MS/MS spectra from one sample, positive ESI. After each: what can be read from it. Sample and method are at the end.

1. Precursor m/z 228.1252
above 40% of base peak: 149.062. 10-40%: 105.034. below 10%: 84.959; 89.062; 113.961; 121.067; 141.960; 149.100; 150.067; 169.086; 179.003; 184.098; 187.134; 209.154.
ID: Ion formula C11H18NO4+; adduct and structure open. A better scan would help confirm this. Much of the strong signal is not assigned to this ion. RT = 50 s

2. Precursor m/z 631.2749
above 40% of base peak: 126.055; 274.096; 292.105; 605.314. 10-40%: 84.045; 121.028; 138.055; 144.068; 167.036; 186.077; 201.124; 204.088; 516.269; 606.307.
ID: Small ions: 84.045 C4H6NO+. Possible markers: 84.045 (glutamate or glutamine fragment). RT = 154 s

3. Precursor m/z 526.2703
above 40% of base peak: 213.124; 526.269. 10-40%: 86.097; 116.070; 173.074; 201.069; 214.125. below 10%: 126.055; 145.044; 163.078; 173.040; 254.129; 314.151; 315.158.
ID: Small ions: 86.097 C5H12N+. Possible markers: 86.097 (leucine or isoleucine immonium). RT = 160 s

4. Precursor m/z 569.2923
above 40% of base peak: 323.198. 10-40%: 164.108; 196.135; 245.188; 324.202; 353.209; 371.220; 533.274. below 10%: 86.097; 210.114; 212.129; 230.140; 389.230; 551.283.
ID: Small ions: 164.108 C10H14NO+, 86.097 C5H12N+. RT = 160 s

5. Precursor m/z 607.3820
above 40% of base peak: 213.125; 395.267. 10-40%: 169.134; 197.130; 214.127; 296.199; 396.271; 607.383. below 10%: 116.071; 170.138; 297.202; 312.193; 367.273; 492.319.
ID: [M+H]+ of C30H50N6O7; a weak lead is CC(C)C(NC(=O)C1CCCN1)C(=O)NC(C(=O)NC(C(=O)N1CCCC1C(=O)N1CCCC1C(=O)O)C(C)C)C(C)C or something close to it. Likely class: Polypeptides. Estimated probability 0.64. RT = 167 s.
Possible structures for C30H50N6O7 [M+H]+ (probability): CC(C)C(NC(=O)C1CCCN1)C(=O)NC(C(=O)NC(C(=O)N1CCCC1C(=O)N1CCCC1C(=O)O)C(C)C)C(C)C, p=64% | CC(C)C(N)C(=O)N1CCCC1C(=O)NC(C(=O)NC(C(=O)N1CCCC1C(=O)N1CCCC1C(=O)O)C(C)C)C(C)C (in silico), p=4% | something else, p=32%
Fragment ions: 116.071 = C5H10NO2+ | 169.134 = C9H17N2O+ | 197.130 = C10H17N2O2+ | 213.125 = C10H17N2O3+ | 296.199 = C15H26N3O3+ | 312.193 = C15H26N3O4+ | 395.267 = C20H35N4O4+ | 492.319 = C25H42N5O5+ | 607.383 = C30H51N6O7+ (precursor)

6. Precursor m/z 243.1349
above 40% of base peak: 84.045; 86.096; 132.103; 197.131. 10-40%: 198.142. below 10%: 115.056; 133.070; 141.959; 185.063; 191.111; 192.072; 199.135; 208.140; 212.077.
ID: Small ions: 132.103 C6H14NO2+, 86.096 C5H12N+, 84.045 C4H6NO+. Possible markers: 86.096 (leucine or isoleucine immonium), 84.045 (glutamate or glutamine fragment). RT = 167 s

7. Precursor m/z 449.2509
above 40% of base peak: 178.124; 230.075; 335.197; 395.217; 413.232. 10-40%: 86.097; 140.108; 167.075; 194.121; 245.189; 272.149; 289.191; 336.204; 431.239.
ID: Likely formula C20H36N2O9 ([M+H]+, ion C20H37N2O9+). Estimated probability 0.82. RT = 169 s.
Fragment ions: 86.097 = C5H12N+ | 140.108 = C8H14NO+ | 178.124 = C11H16NO+ | 272.149 = C13H22NO5+ | 289.191 = C17H25N2O2+ | 335.197 = C18H27N2O4+ | 336.204 = C15H30NO7+ | 413.232 = C20H33N2O7+ (loss of 2 H2O) | 431.239 = C20H35N2O8+ (loss of H2O)

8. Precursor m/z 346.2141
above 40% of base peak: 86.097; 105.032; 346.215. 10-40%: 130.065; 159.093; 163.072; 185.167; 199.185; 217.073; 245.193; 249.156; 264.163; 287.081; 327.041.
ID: Small ions: 130.065 C9H8N+, 86.097 C5H12N+. Possible markers: 86.097 (leucine or isoleucine immonium). RT = 170 s

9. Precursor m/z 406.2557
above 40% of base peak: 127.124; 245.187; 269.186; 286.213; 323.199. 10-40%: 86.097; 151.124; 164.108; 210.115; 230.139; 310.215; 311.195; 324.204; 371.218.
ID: Best ion formula, uncertain: C18H36N3O7+. Estimated probability 0.53. RT = 171 s.
Fragment ions: 86.097 = C5H12N+ | 127.124 = C7H15N2+ | 151.124 = C9H15N2+ | 164.108 = C10H14NO+ | 210.115 = C14H14N2+• | 230.139 = C11H20NO4+ | 245.187 = C12H25N2O3+ | 269.186 = C14H25N2O3+ | 286.213 = C14H28N3O3+ | 310.215 = C16H28N3O3+ (loss of C2H8O4) | 323.199 = C17H27N2O4+ (loss of CH9NO3) | 371.218 = C18H31N2O6+ (loss of H2O + NH3)

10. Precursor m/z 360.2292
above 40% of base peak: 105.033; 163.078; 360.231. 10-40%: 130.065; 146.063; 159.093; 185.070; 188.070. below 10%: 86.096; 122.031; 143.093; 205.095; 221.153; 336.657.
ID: Small ions: 159.093 C10H11N2+, 143.093 C5H11N4O+, 130.065 C9H8N+, 86.096 C5H12N+. Possible markers: 159.093 (tryptophan immonium), 130.065 (indole methylene), 86.096 (leucine or isoleucine immonium). RT = 174 s

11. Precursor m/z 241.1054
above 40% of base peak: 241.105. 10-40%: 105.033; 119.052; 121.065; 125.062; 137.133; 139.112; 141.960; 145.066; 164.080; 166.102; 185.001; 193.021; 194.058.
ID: Not annotated. RT = 176 s

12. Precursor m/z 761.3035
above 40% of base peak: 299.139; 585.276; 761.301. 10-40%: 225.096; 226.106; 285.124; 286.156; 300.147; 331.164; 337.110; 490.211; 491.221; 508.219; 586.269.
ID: Best ion formula, uncertain: C39H45N4O12+. A better scan would help confirm this. Estimated probability 0.68. RT = 193 s.
Possible structures for C39H44N4O12 [M+H]+ (probability): Bilirubin glucuronide, C=CC1=C(C)C(=Cc2[nH]c(Cc3[nH]c(C=C4NC(=O)C(C)=C4C=C)c(C)c3CCC(=O)O)c(CCC(=O)OC3OC(C(=O)O)C(O)C(O)C3O)c2C)NC1=O, p=13% | mono(glucosyluronic acid)bilirubin, C=CC1=C(C)C(=Cc2[nH]c(Cc3[nH]c(C=C4NC(=O)C(C)=C4C=C)c(C)c3CCC(=O)OC3OC(C(=O)O)C(O)C(O)C3O)c(CCC(=O)O)c2C)NC1=O, p=9% | C=CC1=C(C)C(=CC2=NC(Cc3[nH]c(C=C4NC(=O)C(C)=C4C=C)c(C)c3CCC(=O)OC3OC(C(=O)O)C(O)C(O)C3O)C(CCC(=O)O)=C2C)NC1=O, p=5% | something else, p=73%
Fragment ions: 285.124 = C16H17N2O3+ | 286.156 = C16H20N3O2+ | 299.139 = C17H19N2O3+ | 300.147 = C17H20N2O3+• | 490.211 = C25H32NO9+ | 491.221 = C28H31N2O6+ | 586.269 = C31H40NO10+ | 761.301 = C39H45N4O12+ (precursor)

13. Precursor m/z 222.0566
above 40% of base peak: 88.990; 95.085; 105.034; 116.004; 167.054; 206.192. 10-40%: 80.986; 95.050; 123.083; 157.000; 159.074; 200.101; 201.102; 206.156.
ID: Best ion formula, uncertain: C9H13NNaO2S+. This ion alone may not settle the call. Much of the strong signal is not assigned to this ion. RT = 206 s

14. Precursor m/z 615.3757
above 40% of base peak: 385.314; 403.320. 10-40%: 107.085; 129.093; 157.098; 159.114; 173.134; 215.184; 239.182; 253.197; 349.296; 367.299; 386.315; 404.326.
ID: Likely formula C32H54O11 ([M+H]+, ion C32H55O11+). RT = 208 s

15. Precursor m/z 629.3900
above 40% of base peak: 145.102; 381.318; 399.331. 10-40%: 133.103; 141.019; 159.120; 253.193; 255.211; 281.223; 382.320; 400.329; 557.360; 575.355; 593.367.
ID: Mass differences fit 2 H2O to 593.367. Small ions: 145.102 C11H13+. RT = 220 s

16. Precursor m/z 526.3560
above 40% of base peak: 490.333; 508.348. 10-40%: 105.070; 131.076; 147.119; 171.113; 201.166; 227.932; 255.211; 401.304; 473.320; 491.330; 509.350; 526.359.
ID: Ion formula C32H48NO5+; adduct and structure open. RT = 224 s

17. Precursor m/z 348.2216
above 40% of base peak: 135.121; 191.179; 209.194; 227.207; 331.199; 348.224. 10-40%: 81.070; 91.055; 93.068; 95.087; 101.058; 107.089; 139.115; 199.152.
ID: Small ions: 91.055 C7H7+, 81.070 C6H9+. Possible markers: 91.055 (benzyl or tropylium). RT = 245 s

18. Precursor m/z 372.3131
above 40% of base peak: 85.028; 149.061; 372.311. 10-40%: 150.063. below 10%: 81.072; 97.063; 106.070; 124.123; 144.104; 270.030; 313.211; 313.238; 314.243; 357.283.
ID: Best ion formula, uncertain: C21H42NO4+. Estimated probability 0.59. RT = 287 s.
Fragment ions: 85.028 = C4H5O2+ | 149.061 = C9H9O2+ | 313.238 = C18H33O4+ (loss of C3H9N) | 372.311 = C21H42NO4+ (precursor)

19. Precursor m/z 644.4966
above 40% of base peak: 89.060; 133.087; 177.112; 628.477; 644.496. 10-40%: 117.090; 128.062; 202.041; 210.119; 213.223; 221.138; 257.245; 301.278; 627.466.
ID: Ion formula C32H70NO11+; adduct and structure open. RT = 346 s

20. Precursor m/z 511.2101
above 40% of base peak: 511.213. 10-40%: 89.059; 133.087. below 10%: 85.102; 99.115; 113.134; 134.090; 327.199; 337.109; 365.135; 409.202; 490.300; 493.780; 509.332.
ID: Best ion formula, uncertain: C30H32NaO6+. This ion alone may not settle the call. Estimated probability 0.71. RT = 385 s.
Fragment ions: 85.102 = C6H13+ | 113.134 = C8H17+ | 337.109 = C20H17O5+ | 511.213 = C30H32NaO6+ (precursor)

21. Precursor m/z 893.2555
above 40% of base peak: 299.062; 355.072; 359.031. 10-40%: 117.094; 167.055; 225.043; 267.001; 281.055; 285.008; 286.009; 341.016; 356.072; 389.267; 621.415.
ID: Reads as siloxane background ion. Estimated probability 0.95. RT = 567 s

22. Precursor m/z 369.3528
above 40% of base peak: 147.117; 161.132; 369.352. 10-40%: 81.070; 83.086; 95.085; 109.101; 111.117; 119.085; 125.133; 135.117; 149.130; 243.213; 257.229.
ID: Ion formula C27H45+; adduct and structure open. RT = 592 s

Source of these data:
Organism: Homo sapiens
Mass spectrometer: maXis
Extract: 90% EtOH
Clinical group: vaginal birth
Treatment: antibiotic use within <1 week
Material: stool
Study: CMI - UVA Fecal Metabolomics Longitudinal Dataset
